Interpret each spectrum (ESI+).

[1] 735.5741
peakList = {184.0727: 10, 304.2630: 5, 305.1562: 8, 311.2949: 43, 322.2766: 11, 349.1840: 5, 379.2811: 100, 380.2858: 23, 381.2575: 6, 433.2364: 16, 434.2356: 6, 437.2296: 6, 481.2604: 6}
Best ion formula, uncertain: C42H80NaO8+. A better scan would help confirm this. Retention time: 512 s.

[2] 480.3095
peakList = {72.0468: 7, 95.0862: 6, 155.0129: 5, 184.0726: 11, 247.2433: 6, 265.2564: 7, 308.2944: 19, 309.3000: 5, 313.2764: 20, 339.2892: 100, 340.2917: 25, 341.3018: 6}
Ion formula C23H47NO7P+; adduct and structure open. A better scan would help confirm this. Retention time: 429 s.

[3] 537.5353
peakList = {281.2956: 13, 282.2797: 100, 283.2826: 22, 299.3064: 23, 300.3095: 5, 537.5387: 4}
[M+H]+ of C34H68N2O2; a weak lead is N-[2-(hexadecanoylamino)ethyl]hexadecanamide, CCCCCCCCCCCCCCCC(=O)NCCNC(=O)CCCCCCCCCCCCCCC or something close to it. Likely class: Fatty Acyls. (p = 0.68). Retention time: 719 s.
Possible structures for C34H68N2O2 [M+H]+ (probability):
- N-[2-(hexadecanoylamino)ethyl]hexadecanamide, CCCCCCCCCCCCCCCC(=O)NCCNC(=O)CCCCCCCCCCCCCCC, p=0.68
- none of these, p=0.32
Assigned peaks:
- 537.5387 precursor
- 299.3064 C18H39N2O+
- 282.2797 C18H36NO+
- 281.2956 C18H37N2+

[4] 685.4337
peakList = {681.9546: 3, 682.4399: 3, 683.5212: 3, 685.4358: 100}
Best ion formula, uncertain: C42H63NaO4P+. Another ion of the same compound would help confirm this. Retention time: 704 s.

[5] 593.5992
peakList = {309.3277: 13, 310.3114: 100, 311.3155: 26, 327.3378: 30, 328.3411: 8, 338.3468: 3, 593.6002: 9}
Likely CCCCCCCCCCCCCCCCCC(=O)NCCNC(=O)CCCCCCCCCCCCCCCCC or a close isomer (C38H76N2O2, [M+H]+). (p = 0.75). Retention time: 716 s.
Possible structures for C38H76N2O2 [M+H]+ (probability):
- CCCCCCCCCCCCCCCCCC(=O)NCCNC(=O)CCCCCCCCCCCCCCCCC, p=0.75
- none of these, p=0.25
Assigned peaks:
- 593.6002 precursor
- 327.3378 C20H43N2O+
- 310.3114 C20H40NO+
- 309.3277 C20H41N2+

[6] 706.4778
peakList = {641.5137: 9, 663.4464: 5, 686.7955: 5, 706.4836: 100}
Best ion formula, uncertain: C40H69NO7P+. A better scan would help confirm this. Retention time: 724 s.

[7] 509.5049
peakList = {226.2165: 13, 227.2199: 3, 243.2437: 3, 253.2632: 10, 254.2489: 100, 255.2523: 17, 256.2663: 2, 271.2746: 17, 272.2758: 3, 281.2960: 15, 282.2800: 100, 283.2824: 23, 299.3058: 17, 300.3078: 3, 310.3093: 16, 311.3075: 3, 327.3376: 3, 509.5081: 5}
[M+H]+ of C32H64N2O2; a weak lead is N-[2-(tetradecanoylamino)ethyl]hexadecanamide, CCCCCCCCCCCCCCCC(=O)NCCNC(=O)CCCCCCCCCCCCC or something close to it. Likely class: Fatty Acyls. (p = 0.50). Retention time: 669 s.
Possible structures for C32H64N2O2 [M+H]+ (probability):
- N-[2-(tetradecanoylamino)ethyl]hexadecanamide, CCCCCCCCCCCCCCCC(=O)NCCNC(=O)CCCCCCCCCCCCC, p=0.50
- none of these, p=0.50
Assigned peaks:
- 509.5081 precursor
- 282.2800 C18H36NO+
- 281.2960 C18H37N2+
- 271.2746 C16H35N2O+
- 254.2489 C16H32NO+

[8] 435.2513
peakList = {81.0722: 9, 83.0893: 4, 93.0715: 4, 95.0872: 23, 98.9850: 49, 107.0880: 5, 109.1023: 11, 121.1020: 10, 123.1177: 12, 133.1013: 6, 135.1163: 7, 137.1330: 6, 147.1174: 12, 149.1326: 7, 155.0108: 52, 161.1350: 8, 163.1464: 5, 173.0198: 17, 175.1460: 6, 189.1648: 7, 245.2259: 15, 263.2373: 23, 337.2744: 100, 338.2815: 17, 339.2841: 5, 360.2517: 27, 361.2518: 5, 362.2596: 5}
Tentatively the lipid LPA 18:2 (C21H39O7P, [M+H]+). (p = 0.57). Retention time: 428 s.
Assigned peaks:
- 361.2518 C19H38O4P+
- 337.2744 C21H37O3+
- 263.2373 C18H31O+
- 189.1648 C14H21+
- 155.0108 C3H8O5P+
- 149.1326 C11H17+
- 147.1174 C11H15+
- 137.1330 C10H17+
- 133.1013 C10H13+
- 123.1177 C9H15+
- 121.1020 C9H13+
- 109.1023 C8H13+
- 98.9850 H4O4P+

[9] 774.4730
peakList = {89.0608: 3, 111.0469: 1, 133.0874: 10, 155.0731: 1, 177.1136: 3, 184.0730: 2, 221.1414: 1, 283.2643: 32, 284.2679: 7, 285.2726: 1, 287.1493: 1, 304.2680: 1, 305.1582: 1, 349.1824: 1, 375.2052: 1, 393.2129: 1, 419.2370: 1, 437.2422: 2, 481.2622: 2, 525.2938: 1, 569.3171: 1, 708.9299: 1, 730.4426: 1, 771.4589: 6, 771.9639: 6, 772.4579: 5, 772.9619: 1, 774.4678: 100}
Low-mass fragments fit 133.0874 C6H13O3+, 89.0608 C4H9O2+. Retention time: 477 s.

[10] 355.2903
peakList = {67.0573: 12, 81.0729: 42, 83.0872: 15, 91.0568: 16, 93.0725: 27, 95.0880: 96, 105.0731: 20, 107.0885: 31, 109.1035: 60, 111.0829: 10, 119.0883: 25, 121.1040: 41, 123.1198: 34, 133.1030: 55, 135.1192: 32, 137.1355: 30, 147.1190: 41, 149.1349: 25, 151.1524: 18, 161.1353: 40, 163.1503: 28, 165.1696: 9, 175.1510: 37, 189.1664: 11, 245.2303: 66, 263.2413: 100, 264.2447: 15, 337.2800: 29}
Losses from the precursor: H2O to 337.2800. Retention time: 487 s.

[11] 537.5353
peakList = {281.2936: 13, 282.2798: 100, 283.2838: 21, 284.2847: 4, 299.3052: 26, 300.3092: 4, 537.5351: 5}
[M+H]+ of C34H68N2O2; a weak lead is N-[2-(hexadecanoylamino)ethyl]hexadecanamide, CCCCCCCCCCCCCCCC(=O)NCCNC(=O)CCCCCCCCCCCCCCC or something close to it. Likely class: Fatty Acyls. A better scan would help confirm this. (p = 0.60). Retention time: 717 s.
Possible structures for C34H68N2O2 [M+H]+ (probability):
- N-[2-(hexadecanoylamino)ethyl]hexadecanamide, CCCCCCCCCCCCCCCC(=O)NCCNC(=O)CCCCCCCCCCCCCCC, p=0.60
- none of these, p=0.40
Assigned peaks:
- 537.5351 precursor
- 282.2798 C18H36NO+

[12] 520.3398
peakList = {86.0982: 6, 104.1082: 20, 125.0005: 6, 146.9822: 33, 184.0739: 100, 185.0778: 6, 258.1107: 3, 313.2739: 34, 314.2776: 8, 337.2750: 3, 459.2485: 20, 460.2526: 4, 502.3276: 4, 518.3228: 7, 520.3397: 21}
Tentatively the lipid LPC 18:2 (C26H50NO7P, [M+H]+). (p = 0.54). Retention time: 415 s.
Assigned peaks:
- 520.3397 precursor
- 184.0739 C5H15NO4P+
- 125.0005 C2H6O4P+
- 104.1082 C5H14NO+

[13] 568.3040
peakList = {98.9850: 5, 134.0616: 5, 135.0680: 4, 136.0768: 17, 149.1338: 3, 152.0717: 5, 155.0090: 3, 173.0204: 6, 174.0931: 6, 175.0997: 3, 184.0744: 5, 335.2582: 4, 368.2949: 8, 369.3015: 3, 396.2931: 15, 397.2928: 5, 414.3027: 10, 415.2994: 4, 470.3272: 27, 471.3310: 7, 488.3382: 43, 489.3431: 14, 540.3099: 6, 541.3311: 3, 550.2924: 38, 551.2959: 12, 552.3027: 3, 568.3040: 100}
Losses from the precursor: CO to 540.3099, HPO3 to 488.3382, H3PO4 to 470.3272. Low-mass fragments fit 152.0717 C8H10NO2+, 149.1338 C11H17+, 136.0768 C8H10NO+. Retention time: 439 s.

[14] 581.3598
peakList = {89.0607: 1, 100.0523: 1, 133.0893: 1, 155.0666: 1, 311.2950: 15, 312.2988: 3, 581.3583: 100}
Tentative formulas, best first: C34H49N2O6+ (score 0.25, explains 79%). Retention time: 550 s.

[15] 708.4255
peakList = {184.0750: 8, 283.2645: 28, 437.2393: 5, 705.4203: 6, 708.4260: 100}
Best ion formula, uncertain: C38H63NO9P+. (p = 0.66). Retention time: 470 s.
Assigned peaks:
- 708.4260 precursor
- 283.2645 C18H35O2+
- 184.0750 C5H15NO4P+

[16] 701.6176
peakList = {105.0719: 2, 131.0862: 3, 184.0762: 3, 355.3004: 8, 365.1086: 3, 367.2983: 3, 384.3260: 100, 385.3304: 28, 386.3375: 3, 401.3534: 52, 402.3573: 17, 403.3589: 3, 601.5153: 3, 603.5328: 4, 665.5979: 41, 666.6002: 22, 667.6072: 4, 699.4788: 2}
Best ion formula, uncertain: C44H81N2O4+. (p = 0.67). Retention time: 573 s.
Possible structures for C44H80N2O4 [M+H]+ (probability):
- CCCCCCC(O)CCCCCCCCCCC(=O)NCc1cccc(CNC(=O)CCCCCCCCCCC(O)CCCCCC)c1, p=0.28
- CCCCCCC(O)CCCCCCCCCCC(=O)NCc1ccc(CNC(=O)CCCCCCCCCCC(O)CCCCCC)cc1, p=0.17
- CCCCCCCC(O)CCCCCCCCCC(=O)NCc1cccc(CNC(=O)CCCCCCCCCC(O)CCCCCCC)c1, p=0.03
- none of these, p=0.52
Assigned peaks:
- 401.3534 C26H45N2O+
- 355.3004 C25H39O+

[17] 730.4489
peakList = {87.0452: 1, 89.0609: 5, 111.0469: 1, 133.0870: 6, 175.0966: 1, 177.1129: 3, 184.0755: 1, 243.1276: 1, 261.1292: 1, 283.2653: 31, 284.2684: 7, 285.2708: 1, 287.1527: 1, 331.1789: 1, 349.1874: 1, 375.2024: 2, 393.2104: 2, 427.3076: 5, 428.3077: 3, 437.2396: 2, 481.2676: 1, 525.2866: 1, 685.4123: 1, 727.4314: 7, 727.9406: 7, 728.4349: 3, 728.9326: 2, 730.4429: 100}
Low-mass fragments fit 133.0870 C6H13O3+, 89.0609 C4H9O2+. Retention time: 478 s.

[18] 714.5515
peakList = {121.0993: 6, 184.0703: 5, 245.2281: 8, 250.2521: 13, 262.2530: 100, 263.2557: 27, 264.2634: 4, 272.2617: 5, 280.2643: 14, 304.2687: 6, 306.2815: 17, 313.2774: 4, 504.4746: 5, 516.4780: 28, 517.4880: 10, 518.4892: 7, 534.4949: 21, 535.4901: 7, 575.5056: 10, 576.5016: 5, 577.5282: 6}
Ion formula C40H76NO9+; adduct and structure open. Another ion of the same compound would help confirm this. Retention time: 595 s.

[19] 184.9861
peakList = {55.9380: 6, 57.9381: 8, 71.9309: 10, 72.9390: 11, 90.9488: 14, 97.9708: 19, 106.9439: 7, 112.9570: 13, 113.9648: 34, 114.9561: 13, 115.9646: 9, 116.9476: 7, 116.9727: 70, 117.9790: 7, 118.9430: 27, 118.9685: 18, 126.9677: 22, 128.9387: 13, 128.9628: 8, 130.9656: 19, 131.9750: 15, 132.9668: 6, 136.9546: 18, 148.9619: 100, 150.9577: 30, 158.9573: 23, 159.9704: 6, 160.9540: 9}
Reads as inorganic or metal-containing ion. (p = 0.80). Retention time: 796 s.

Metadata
Source given for the study: food metagenome
Mass spectrometer: maXis
Preparation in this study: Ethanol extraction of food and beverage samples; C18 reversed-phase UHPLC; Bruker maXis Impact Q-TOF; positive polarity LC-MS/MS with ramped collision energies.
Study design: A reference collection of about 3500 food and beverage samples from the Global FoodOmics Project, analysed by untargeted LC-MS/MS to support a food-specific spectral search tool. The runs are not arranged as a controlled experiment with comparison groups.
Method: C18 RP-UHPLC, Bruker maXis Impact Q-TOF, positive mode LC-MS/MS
Material: food and beverage
Extract: ethanol
Study: Global Foodomics dataset 3500
Accession: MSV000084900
